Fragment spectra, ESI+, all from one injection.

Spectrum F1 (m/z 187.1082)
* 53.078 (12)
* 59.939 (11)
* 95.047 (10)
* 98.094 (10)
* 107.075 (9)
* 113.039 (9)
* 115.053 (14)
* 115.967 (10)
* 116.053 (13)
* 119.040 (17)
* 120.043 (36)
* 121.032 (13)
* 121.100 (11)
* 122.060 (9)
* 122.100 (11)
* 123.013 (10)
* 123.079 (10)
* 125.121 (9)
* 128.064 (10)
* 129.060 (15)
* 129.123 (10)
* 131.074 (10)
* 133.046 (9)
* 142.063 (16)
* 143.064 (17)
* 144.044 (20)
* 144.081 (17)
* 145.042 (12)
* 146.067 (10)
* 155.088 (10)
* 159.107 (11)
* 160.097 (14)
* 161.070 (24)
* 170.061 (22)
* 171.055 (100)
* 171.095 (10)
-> Losses from the precursor: HCN to 160.097. Observed at 2.3 min.

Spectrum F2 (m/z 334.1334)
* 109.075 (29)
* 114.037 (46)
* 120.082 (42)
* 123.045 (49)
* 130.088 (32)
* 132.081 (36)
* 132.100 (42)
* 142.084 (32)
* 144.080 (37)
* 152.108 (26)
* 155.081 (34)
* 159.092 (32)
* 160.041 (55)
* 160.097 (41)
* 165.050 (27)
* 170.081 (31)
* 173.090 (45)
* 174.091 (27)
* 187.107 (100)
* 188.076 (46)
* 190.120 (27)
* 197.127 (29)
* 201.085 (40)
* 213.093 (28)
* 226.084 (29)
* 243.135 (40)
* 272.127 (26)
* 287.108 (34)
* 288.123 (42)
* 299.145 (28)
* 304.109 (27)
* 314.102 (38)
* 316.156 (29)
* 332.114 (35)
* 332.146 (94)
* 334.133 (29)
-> Losses from the precursor: C6H10O4 to 188.076. By mass alone: 152.108 C9H14NO+, 132.081 C9H10N+, 123.045 C7H7O2+. Observed at 1.0 min.

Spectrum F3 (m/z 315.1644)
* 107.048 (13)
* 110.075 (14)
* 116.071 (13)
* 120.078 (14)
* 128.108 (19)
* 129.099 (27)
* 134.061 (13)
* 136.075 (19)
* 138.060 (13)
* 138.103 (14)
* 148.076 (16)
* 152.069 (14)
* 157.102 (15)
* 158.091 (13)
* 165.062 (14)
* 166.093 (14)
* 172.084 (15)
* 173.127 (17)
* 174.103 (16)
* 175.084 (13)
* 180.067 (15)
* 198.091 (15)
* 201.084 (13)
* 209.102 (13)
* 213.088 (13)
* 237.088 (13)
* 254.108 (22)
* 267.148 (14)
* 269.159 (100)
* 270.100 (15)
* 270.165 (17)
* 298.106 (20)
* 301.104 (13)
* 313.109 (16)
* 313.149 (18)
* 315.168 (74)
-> Losses from the precursor: CH2O2 to 269.159. By mass alone: 157.102 C12H13+, 116.071 C5H10NO2+. Formula candidates: C13H23N4O5+ (score 0.14, explains 65%). Observed at 1.5 min.

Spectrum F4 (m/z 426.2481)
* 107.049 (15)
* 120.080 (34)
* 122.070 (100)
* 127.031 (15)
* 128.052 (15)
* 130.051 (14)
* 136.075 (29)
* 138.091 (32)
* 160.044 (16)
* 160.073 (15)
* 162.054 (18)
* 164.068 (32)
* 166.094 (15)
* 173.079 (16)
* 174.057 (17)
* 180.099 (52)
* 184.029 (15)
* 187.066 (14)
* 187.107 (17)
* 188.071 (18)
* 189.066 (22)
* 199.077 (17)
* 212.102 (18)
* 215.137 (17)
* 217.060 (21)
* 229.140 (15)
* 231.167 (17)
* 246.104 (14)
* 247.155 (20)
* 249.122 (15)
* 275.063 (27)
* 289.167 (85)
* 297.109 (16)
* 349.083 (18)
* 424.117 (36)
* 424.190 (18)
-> By mass alone: 120.080 C8H10N+. Observed at 1.0 min.

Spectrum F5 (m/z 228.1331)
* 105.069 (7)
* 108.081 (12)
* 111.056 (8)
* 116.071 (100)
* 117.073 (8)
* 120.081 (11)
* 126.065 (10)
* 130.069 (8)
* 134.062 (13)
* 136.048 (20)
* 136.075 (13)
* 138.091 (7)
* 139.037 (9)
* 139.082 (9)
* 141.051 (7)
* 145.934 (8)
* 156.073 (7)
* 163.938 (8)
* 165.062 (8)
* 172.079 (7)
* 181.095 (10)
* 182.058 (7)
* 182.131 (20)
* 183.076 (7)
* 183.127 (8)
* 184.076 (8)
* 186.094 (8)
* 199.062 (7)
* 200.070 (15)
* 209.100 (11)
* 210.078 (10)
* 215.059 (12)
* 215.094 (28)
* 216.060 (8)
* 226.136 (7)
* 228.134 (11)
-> By mass alone: 120.081 C8H10N+, 116.071 C5H10NO2+, 111.056 C5H7N2O+, 108.081 C7H10N+. Formula candidates: C10H18N3O3+ (score 0.29, explains 39%). Observed at 1.0 min.

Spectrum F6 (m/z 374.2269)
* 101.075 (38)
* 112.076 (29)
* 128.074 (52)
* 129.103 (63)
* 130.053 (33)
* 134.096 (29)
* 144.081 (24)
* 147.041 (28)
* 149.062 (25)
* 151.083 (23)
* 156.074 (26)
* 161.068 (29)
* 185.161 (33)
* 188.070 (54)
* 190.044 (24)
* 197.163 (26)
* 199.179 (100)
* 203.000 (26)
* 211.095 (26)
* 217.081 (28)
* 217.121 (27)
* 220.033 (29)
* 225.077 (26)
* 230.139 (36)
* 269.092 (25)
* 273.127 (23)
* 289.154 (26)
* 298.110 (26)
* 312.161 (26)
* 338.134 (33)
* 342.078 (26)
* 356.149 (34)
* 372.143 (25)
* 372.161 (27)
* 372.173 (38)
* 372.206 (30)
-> By mass alone: 144.081 C10H10N+, 134.096 C9H12N+, 129.103 C6H13N2O+, 112.076 C6H10NO+. Observed at 1.5 min.

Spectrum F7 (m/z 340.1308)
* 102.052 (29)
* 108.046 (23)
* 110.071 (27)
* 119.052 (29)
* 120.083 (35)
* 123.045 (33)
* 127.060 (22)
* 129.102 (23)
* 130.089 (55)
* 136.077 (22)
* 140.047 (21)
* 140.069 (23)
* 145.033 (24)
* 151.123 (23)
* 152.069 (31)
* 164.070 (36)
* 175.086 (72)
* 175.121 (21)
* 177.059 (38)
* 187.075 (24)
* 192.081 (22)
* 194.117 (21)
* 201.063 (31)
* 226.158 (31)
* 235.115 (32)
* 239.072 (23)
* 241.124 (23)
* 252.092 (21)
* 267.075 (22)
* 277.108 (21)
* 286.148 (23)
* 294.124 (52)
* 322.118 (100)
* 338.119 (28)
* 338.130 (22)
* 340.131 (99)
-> Losses from the precursor: H2O to 322.118, CH2O2 to 294.124. By mass alone: 151.123 C9H15N2+, 123.045 C7H7O2+. Observed at 2.4 min.

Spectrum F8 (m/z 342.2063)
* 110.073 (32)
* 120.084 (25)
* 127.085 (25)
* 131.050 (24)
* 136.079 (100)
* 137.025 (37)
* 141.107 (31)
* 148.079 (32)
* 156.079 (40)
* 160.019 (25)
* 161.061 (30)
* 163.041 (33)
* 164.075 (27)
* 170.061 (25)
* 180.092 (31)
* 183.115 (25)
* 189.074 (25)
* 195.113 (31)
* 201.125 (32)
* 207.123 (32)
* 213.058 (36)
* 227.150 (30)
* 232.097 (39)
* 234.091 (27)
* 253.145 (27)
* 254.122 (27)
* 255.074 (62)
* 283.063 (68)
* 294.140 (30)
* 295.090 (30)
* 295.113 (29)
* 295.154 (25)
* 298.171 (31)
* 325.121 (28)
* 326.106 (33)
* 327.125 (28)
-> Ion formula probably C21H28NO3+. Much of the strong signal is not assigned to this ion. Observed at 2.6 min.

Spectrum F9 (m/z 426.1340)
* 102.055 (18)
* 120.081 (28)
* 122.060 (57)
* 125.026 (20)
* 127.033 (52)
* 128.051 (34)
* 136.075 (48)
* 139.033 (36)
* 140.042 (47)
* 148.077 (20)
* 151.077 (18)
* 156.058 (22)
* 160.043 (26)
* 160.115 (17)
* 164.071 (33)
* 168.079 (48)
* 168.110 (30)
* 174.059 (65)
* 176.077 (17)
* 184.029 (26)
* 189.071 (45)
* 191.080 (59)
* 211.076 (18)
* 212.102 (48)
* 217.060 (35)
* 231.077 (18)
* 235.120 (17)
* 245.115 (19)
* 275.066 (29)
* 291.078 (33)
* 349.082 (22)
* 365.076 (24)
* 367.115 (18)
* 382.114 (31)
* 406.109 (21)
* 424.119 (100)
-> By mass alone: 120.081 C8H10N+, 102.055 C4H8NO2+. Observed at 1.6 min.

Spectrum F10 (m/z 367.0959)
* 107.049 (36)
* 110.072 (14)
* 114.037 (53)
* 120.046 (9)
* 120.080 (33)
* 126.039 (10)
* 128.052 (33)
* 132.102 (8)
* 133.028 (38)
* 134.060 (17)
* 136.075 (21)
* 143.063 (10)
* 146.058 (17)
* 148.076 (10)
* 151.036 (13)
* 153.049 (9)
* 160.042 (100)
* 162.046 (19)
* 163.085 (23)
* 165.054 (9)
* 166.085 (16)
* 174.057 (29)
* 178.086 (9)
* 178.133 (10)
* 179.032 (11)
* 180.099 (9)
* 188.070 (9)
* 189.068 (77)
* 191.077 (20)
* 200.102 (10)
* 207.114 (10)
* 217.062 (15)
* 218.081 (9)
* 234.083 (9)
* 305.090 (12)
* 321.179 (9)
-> Likely formula C16H18N2O6S ([M+H]+, ion C16H19N2O6S+). Estimated probability 0.90. Observed at 0.6 min.
Assigned peaks: 218.081 = C12H12NO3+; 207.114 = C11H15N2O2+; 188.070 = C11H10NO2+; 178.086 = C10H12NO2+; 174.057 = C7H12NO2S+; 166.085 = C9H12NO2+; 165.054 = C9H9O3+; 163.085 = C9H11N2O+; 160.042 = C6H10NO2S+; 153.049 = C7H9N2S+; 151.036 = C3H7N2O5+; 148.076 = C9H10NO+; 146.058 = C9H8NO+; 143.063 = C6H11N2S+; 136.075 = C8H10NO+; 134.060 = C8H8NO+; 133.028 = C8H5O2+; 132.102 = C6H14NO2+; 128.052 = C6H10NS+; 126.039 = C2H8NO5+; 120.080 = C8H10N+; 114.037 = C5H8NS+; 107.049 = C7H7O+

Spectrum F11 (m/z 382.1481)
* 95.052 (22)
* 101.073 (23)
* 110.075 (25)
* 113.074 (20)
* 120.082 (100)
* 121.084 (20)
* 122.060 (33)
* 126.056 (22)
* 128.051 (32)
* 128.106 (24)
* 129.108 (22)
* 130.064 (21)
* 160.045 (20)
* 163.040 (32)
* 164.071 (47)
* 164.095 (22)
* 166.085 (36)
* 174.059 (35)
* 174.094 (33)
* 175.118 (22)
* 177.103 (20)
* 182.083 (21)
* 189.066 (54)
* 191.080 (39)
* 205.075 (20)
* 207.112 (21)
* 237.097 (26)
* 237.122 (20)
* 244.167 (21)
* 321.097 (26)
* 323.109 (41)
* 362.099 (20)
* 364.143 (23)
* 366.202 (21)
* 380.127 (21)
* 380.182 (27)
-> By mass alone: 126.056 C6H8NO2+, 120.082 C8H10N+. Observed at 1.7 min.

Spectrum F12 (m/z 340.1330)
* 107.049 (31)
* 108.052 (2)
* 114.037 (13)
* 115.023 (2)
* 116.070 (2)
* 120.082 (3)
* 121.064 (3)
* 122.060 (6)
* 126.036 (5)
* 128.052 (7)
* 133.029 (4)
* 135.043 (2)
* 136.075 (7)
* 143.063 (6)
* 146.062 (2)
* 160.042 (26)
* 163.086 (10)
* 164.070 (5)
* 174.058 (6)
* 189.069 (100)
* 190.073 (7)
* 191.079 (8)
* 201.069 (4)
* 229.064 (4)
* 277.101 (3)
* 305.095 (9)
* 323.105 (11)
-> [M+H]+ of C15H21N3O4S; best candidate, uncertain: CC1(C)SC(CNC(=O)C(N)c2ccc(O)cc2)NC1C(=O)O. Class: Carboxylic acids and derivatives. Estimated probability 0.62. Observed at 0.7 min.
Assigned peaks: 323.105 = C15H19N2O4S+; 305.095 = C15H17N2O3S+; 229.064 = C9H13N2O3S+; 189.069 = C7H13N2O2S+; 174.058 = C7H12NO2S+; 164.070 = C9H10NO2+; 163.086 = C9H11N2O+; 160.042 = C6H10NO2S+; 143.063 = C6H11N2S+; 136.075 = C8H10NO+; 133.029 = C8H5O2+; 128.052 = C6H10NS+; 126.036 = C6H8NS+; 122.060 = C7H8NO+; 114.037 = C5H8NS+; 107.049 = C7H7O+
Structure candidates for C15H21N3O4S [M+H]+, most likely first: CC1(C)SC(CNC(=O)C(N)c2ccc(O)cc2)NC1C(=O)O (0.62); other (0.38)

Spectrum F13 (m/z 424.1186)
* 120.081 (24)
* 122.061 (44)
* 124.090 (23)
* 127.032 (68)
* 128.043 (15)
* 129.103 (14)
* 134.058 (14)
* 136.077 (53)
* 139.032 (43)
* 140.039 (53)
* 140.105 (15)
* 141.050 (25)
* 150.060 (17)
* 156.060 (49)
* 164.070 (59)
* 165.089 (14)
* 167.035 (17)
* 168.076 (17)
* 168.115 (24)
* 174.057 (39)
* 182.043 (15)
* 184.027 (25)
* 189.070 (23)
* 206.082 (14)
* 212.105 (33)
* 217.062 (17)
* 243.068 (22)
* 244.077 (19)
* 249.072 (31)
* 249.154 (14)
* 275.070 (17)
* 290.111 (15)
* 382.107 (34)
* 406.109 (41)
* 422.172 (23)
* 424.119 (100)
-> Losses from the precursor: H2O to 406.109, C2H2O to 382.107. By mass alone: 136.077 C8H10NO+, 129.103 C6H13N2O+, 120.081 C8H10N+. Formula candidates: C18H22N3O7S+ (score 0.15, explains 92%). Observed at 1.7 min.

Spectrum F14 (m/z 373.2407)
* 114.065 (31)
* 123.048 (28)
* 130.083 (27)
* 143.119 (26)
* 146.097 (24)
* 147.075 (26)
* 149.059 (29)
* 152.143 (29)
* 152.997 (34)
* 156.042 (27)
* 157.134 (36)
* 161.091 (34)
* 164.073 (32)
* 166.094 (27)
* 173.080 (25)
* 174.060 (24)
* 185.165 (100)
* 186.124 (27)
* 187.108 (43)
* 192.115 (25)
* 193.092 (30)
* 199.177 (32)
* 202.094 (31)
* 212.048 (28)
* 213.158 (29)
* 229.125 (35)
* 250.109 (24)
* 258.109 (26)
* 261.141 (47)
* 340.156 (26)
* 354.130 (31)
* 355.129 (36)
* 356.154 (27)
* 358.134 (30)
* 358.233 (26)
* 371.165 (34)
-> By mass alone: 161.091 C6H13N2O3+, 147.075 C5H11N2O3+, 146.097 C10H12N+, 143.119 C7H15N2O+, 114.065 C4H8N3O+. Observed at 1.4 min.

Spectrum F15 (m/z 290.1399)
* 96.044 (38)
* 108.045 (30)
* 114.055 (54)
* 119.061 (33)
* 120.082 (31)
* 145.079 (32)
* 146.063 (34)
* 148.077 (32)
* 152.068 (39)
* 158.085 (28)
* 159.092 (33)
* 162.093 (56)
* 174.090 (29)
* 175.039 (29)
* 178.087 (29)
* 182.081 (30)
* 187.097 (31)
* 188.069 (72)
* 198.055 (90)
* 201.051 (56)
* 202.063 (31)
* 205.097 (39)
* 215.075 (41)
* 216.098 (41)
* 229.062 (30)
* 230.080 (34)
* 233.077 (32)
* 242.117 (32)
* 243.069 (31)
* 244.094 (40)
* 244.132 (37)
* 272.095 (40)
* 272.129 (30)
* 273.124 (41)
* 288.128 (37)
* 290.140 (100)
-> Ion formula probably C16H20NO4+. Observed at 1.7 min.

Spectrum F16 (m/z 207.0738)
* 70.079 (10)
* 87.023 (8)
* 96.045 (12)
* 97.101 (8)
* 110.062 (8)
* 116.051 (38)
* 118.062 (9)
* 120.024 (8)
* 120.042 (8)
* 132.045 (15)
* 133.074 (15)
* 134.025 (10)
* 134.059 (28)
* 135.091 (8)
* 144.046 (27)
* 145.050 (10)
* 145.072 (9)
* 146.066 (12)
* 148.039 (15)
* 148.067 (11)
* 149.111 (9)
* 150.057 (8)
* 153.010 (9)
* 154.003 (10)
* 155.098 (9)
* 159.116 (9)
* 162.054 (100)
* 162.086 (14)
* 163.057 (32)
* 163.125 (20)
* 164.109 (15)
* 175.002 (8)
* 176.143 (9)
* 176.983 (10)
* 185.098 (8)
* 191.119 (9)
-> Losses from the precursor: C2H2O3 to 133.074. By mass alone: 96.045 C5H6NO+. Observed at 2.1 min.

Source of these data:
Organisms in the study include: Homo sapiens, Rattus norvegicus
Instrument: maXis
Preparation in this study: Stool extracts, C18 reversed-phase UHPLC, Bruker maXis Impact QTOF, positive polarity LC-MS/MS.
Material: stool
Method: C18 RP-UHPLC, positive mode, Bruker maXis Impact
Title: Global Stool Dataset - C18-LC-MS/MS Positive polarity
